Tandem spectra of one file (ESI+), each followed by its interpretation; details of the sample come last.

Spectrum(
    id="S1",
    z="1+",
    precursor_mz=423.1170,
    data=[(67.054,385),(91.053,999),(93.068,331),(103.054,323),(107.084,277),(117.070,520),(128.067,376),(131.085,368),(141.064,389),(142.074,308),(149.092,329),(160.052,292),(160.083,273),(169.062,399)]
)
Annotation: Fragments with one fitting formula: 131.085 C10H11+, 117.070 C9H9+, 103.054 C8H7+. Elutes at 105 s.

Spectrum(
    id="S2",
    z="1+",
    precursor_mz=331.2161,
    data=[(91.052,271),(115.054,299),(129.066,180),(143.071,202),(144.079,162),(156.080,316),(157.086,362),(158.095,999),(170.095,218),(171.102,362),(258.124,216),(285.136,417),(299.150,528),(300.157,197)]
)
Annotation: [M]+ of C23H27N2; best candidate, uncertain: CN1C(=CC2=[N+](C)c3ccccc3C2(C)C)C(C)(C)c2ccccc21. Elutes at 105 s.
Chance of each structure for C23H27N2 [M]+: CN1C(=CC2=[N+](C)c3ccccc3C2(C)C)C(C)(C)c2ccccc21, p=0.60 | none of these, p=0.40
Annotated peaks: 115.054: C9H7+ | 144.079: C10H10N+ | 156.080: C11H10N+ | 158.095: C11H12N+ | 170.095: C12H12N+

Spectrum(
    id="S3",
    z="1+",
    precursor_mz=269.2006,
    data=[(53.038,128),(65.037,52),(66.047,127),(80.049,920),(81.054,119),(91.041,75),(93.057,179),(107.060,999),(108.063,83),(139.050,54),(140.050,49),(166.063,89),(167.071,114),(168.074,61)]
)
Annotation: [M+H]+ of C18H24N2, probably 6PPD, CC(C)CC(C)Nc1ccc(Nc2ccccc2)cc1. Likely class: Organonitrogen compounds. Elutes at 112 s.
Chance of each structure for C18H24N2 [M+H]+: 6PPD, CC(C)CC(C)Nc1ccc(Nc2ccccc2)cc1, p=0.89 | 4-N-hexan-2-yl-1-N-phenylbenzene-1,4-diamine, CCCCC(C)Nc1ccc(Nc2ccccc2)cc1, p=0.04 | none of these, p=0.07
Annotated peaks: 53.038: C4H5+ | 65.037: C5H5+ | 80.049: C5H6N+ | 107.060: C6H7N2+ | 140.050: C10H6N+

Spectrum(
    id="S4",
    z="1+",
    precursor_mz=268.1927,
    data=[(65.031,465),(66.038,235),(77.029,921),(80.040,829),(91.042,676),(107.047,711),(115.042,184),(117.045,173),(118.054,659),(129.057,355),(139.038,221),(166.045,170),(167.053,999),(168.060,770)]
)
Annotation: No confident match or formula. Elutes at 116 s.

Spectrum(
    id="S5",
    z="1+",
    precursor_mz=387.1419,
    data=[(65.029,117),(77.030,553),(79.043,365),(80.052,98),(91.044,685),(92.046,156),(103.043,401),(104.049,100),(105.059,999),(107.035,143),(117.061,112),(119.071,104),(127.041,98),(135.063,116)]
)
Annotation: Best ion formula, uncertain: C19H24NaO7+. This ion alone may not settle the call. Much of the strong signal is not assigned to this ion. Elutes at 117 s.

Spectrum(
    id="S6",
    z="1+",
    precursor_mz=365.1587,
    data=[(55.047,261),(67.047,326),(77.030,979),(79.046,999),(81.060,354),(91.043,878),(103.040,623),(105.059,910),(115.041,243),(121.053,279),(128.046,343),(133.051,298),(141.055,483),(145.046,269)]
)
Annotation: Best ion formula, uncertain: C19H25O7+. A better scan would help confirm this. Much of the strong signal is not assigned to this ion. Elutes at 118 s.

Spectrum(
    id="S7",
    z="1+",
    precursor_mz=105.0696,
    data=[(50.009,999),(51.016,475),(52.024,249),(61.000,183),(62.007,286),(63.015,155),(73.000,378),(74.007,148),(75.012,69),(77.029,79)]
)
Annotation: Ion formula C8H9+; adduct and structure open. Much of the strong signal is not assigned to this ion. Elutes at 124 s.

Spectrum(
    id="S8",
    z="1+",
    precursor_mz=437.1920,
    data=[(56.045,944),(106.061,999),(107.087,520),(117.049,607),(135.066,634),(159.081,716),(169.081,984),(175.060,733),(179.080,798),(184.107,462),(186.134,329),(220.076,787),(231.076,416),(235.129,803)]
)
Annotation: Best ion formula, uncertain: C24H30NaO6+. A better scan would help confirm this. Elutes at 133 s.
Chance of each structure for C24H30O6 [M+Na]+: Eplerenone, COC(=O)C1CC2=CC(=O)CCC2(C)C23OC2CC2(C)C(CCC24CCC(=O)O4)C13, p=0.24 | none of these, p=0.76
Annotated peaks: 135.066: C5H11O4+ | 159.081: C11H11O+ | 175.060: C7H11O5+ | 231.076: C15H12NaO+ | 235.129: C12H20NaO3+

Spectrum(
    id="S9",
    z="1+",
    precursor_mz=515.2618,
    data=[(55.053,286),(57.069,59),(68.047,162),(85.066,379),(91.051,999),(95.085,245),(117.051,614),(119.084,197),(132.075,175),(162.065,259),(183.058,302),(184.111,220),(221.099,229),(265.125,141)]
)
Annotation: Best ion formula, uncertain: C24H44KO9+. This ion alone may not settle the call. Much of the strong signal is not assigned to this ion. Elutes at 134 s.

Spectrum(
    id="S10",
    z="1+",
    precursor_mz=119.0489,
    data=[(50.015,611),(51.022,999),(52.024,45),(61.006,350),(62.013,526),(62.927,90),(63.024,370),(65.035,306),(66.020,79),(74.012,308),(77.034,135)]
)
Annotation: C8H7O+; most likely C8H6O as [M+H]+. No structure assigned. A better scan would help confirm this. Elutes at 136 s.
Annotated peaks: 51.022: C4H3+ (C4H4O lost) | 63.024: C5H3+ (C3H4O lost)

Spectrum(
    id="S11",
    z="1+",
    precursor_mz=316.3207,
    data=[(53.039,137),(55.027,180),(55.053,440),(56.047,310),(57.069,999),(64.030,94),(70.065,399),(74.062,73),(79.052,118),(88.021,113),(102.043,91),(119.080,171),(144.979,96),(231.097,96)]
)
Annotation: Ion formula C19H42NO2+; adduct and structure open. A better scan would help confirm this. Elutes at 137 s.
Chance of each structure for C19H38O2 [M+NH4]+: Isopropyl palmitate, CCCCCCCCCCCCCCCC(=O)OC(C)C, p=0.20 | Methyl stearate, CCCCCCCCCCCCCCCCCC(=O)OC, p=0.16 | none of these, p=0.64
Annotated peaks: 53.039: C4H5+ | 55.053: C4H7+ | 57.069: C4H9+ | 70.065: C4H8N+

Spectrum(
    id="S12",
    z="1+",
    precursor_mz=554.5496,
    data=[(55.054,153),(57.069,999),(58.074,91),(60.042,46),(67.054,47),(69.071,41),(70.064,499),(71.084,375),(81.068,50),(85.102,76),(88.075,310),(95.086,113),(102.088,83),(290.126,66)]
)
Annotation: Best ion formula, uncertain: C35H72NO3+. Elutes at 138 s.
Annotated peaks: 55.054: C4H7+ | 57.069: C4H9+ | 67.054: C5H7+ | 69.071: C5H9+ | 71.084: C5H11+ | 85.102: C6H13+ | 95.086: C7H11+

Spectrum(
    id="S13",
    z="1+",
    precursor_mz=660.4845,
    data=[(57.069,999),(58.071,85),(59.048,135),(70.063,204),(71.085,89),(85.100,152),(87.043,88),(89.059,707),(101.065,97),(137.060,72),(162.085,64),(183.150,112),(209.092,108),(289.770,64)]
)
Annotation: Ion formula C32H70NO12+; adduct and structure open. Likely class: Organooxygen compounds. A better scan would help confirm this. Elutes at 141 s.
Annotated peaks: 57.069: C4H9+ | 59.048: C3H7O+ | 71.085: C5H11+ | 85.100: C6H13+ | 87.043: C4H7O2+ | 89.059: C4H9O2+ | 137.060: C8H9O2+

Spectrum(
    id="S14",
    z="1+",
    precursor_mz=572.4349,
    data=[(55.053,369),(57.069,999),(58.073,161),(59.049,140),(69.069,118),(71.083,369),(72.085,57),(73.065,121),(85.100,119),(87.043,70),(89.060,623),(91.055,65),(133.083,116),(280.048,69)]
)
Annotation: Tentatively CCCCCCCCCCOCCOCCOCCOCCOCCOCCOCCOCCOCCO or a related isomer (C28H58O10, [M+NH4]+). Likely class: Organooxygen compounds. Elutes at 142 s.
Chance of each structure for C28H58O10 [M+NH4]+: CCCCCCCCCCOCCOCCOCCOCCOCCOCCOCCOCCOCCO, p=0.56 | none of these, p=0.44
Annotated peaks: 55.053: C4H7+ | 57.069: C4H9+ | 59.049: C3H7O+ | 69.069: C5H9+ | 73.065: C4H9O+ | 85.100: C6H13+ | 87.043: C4H7O2+ | 89.060: C4H9O2+ | 91.055: C7H7+

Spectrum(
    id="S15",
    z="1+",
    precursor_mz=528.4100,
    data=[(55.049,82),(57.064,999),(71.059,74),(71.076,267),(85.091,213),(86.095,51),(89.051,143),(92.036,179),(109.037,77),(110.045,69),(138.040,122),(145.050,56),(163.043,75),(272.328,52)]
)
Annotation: Best ion formula, uncertain: C26H58NO9+. A better scan would help confirm this. Much of the strong signal is not assigned to this ion. Elutes at 143 s.

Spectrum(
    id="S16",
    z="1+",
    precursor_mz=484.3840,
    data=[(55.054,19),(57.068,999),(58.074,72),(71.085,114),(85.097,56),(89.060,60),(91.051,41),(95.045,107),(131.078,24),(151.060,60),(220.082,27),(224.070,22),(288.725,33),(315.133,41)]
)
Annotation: Tentatively CCCCCCCCCCOCCOCCOCCOCCOCCOCCOCCO or a related isomer (C24H50O8, [M+NH4]+). Likely class: Organooxygen compounds. A better scan would help confirm this. Elutes at 144 s.
Chance of each structure for C24H50O8 [M+NH4]+: CCCCCCCCCCOCCOCCOCCOCCOCCOCCOCCO, p=0.54 | CC(C)CCCCCCCOCCOCCOCCOCCOCCOCCOCCO, p=0.03 | none of these, p=0.43
Annotated peaks: 57.068: C4H9+ | 71.085: C5H11+ | 89.060: C4H9O2+ | 151.060: C5H11O5+

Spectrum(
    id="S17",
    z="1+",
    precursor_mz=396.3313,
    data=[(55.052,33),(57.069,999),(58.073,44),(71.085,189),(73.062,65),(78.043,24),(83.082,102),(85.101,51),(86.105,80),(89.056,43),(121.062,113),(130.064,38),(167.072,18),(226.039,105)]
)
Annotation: C20H46NO6+; most likely C20H42O6 as [M+NH4]+. No structure assigned. Likely class: Organooxygen compounds. A better scan would help confirm this. Elutes at 145 s.
Chance of each structure for C20H42O6 [M+NH4]+: 2-[2-[2-[2-(2-decoxyethoxy)ethoxy]ethoxy]ethoxy]ethanol, CCCCCCCCCCOCCOCCOCCOCCOCCO, p=0.27 | CCCCCCC(C)CCOCCOCCOCCOCCOCCO, p=0.04 | none of these, p=0.69
Annotated peaks: 57.069: C4H9+ | 71.085: C5H11+ | 85.101: C6H13+

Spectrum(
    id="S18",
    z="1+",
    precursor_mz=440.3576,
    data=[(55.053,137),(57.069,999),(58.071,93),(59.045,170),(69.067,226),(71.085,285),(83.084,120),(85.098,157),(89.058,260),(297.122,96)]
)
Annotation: C22H50NO7+; most likely C22H46O7 as [M+NH4]+. No structure assigned. Likely class: Organooxygen compounds. A better scan would help confirm this. Elutes at 145 s.
Chance of each structure for C22H46O7 [M+NH4]+: CCCCCCCCCCOCCOCCOCCOCCOCCOCCO, p=0.47 | CC(C)CCCCCCCOCCOCCOCCOCCOCCOCCO, p=0.04 | none of these, p=0.49
Annotated peaks: 55.053: C4H7+ | 57.069: C4H9+ | 71.085: C5H11+ | 83.084: C6H11+

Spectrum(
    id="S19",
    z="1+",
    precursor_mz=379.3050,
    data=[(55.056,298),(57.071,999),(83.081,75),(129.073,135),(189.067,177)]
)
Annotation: Best ion formula, uncertain: C20H43O6+. This ion alone may not settle the call. Elutes at 145 s.
Annotated peaks: 57.071: C4H9+

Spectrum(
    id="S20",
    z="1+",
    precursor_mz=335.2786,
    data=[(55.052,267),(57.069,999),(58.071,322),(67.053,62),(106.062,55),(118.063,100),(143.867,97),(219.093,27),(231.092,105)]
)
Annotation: C18H39O5+; most likely C18H38O5 as [M+H]+. No structure assigned. Likely class: Organooxygen compounds. A better scan would help confirm this. Elutes at 146 s.
Chance of each structure for C18H38O5 [M+H]+: 2-[2-[2-(2-decoxyethoxy)ethoxy]ethoxy]ethanol, CCCCCCCCCCOCCOCCOCCOCCO, p=0.42 | 2-[2-[2-[2-(3-methylnonoxy)ethoxy]ethoxy]ethoxy]ethanol, CCCCCCC(C)CCOCCOCCOCCOCCO, p=0.05 | none of these, p=0.53
Annotated peaks: 57.069: C4H9+ | 67.053: C5H7+

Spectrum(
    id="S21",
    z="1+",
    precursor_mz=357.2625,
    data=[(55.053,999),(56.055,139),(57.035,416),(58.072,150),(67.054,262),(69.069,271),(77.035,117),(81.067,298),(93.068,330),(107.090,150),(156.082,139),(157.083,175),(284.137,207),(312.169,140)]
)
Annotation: C20H37O5+; most likely C20H36O5 as [M+H]+. No structure assigned. Elutes at 146 s.
Annotated peaks: 55.053: C4H7+ | 57.035: C3H5O+ | 67.054: C5H7+ | 69.069: C5H9+ | 93.068: C7H9+

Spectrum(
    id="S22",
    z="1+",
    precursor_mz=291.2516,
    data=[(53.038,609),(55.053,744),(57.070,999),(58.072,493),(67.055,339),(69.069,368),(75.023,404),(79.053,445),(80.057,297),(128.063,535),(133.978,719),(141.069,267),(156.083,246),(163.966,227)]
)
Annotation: Best ion formula, uncertain: C16H35O4+. A better scan would help confirm this. Elutes at 146 s.
Annotated peaks: 53.038: C4H5+ | 55.053: C4H7+ | 57.070: C4H9+ | 67.055: C5H7+ | 69.069: C5H9+ | 79.053: C6H7+

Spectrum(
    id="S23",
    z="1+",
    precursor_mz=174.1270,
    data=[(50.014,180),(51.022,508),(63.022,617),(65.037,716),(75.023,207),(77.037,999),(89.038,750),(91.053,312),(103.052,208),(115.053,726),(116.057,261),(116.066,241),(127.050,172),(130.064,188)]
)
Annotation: [M+H]+ of C12H15N; best candidate, uncertain: 2,2,4-Trimethyl-1,2-dihydroquinoline, CC1=CC(C)(C)Nc2ccccc21. Elutes at 152 s.
Chance of each structure for C12H15N [M+H]+: 2,2,4-Trimethyl-1,2-dihydroquinoline, CC1=CC(C)(C)Nc2ccccc21, p=0.55 | none of these, p=0.45
Annotated peaks: 51.022: C4H3+ | 63.022: C5H3+ | 65.037: C5H5+ | 77.037: C6H5+ (C6H11N lost) | 89.038: C7H5+ (C5H11N lost) | 91.053: C7H7+ (C5H9N lost) | 103.052: C8H7+ (C4H9N lost) | 115.053: C9H7+ (C3H9N lost) | 130.064: C9H8N+ (C3H8 lost)

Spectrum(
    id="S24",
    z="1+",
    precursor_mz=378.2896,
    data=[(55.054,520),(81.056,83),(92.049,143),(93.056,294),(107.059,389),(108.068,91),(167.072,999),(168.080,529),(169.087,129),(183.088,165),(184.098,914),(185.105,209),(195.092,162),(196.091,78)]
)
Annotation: Fragments with one fitting formula: 55.054 C4H7+. Formula candidates: C25H36N3+ 0.33. Elutes at 152 s.

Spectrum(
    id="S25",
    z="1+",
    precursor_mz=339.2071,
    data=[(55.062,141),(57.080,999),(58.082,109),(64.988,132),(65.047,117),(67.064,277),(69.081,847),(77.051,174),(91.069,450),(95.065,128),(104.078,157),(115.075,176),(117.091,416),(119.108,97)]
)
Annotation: Best ion formula, uncertain: C21H27N2O2+. A better scan would help confirm this. Much of the strong signal is not assigned to this ion. Elutes at 155 s.

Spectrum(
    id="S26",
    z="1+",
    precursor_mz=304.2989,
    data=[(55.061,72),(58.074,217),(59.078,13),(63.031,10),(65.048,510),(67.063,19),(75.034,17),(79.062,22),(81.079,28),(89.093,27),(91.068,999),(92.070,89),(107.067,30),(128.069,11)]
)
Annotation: Ion formula C21H38N+; adduct and structure open. Much of the strong signal is not assigned to this ion. Elutes at 156 s.

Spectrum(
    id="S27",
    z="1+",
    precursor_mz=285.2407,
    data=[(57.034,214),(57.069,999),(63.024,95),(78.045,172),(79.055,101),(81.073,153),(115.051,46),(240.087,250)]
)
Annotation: Ion formula C17H33O3+; adduct and structure open. Elutes at 156 s.
Annotated peaks: 57.034: C3H5O+ | 57.069: C4H9+ | 63.024: C5H3+ | 79.055: C6H7+

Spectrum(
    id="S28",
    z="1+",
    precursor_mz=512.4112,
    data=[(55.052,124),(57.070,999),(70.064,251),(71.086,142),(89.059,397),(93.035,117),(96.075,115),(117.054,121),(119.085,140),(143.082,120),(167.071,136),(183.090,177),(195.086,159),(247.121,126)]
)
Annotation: Best ion formula, uncertain: C26H58NO8+. A better scan would help confirm this. Elutes at 158 s.
Annotated peaks: 57.070: C4H9+ | 71.086: C5H11+ | 89.059: C4H9O2+ | 117.054: C5H9O3+ | 119.085: C9H11+ | 167.071: C9H11O3+ | 195.086: C7H15O6+

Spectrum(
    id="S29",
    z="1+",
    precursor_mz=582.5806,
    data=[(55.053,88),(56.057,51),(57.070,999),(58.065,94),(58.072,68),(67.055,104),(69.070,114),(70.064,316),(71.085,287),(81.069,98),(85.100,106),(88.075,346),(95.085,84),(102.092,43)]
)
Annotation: Formula candidates: C37H76NO3+ 0.77. The first would be C37H75NO3 as [M+H]+. Under C37H76NO3+: peaks explained: 102.092 C5H12NO+, 95.085 C7H11+, 88.075 C4H10NO+, 85.100 C6H13+, 81.069 C6H9+, 71.085 C5H11+, 70.064 C4H8N+, 69.070 C5H9+, 67.055 C5H7+, 58.065 C3H8N+, 57.070 C4H9+, 55.053 C4H7+. Elutes at 159 s.

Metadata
Organism: Antarctic bacteria
Acquired on: Agilent QTOF
Preparation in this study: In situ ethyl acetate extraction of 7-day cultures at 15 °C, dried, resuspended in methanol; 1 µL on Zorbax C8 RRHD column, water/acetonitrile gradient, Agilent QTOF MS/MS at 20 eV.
Sample metadata: medium: ES
Title: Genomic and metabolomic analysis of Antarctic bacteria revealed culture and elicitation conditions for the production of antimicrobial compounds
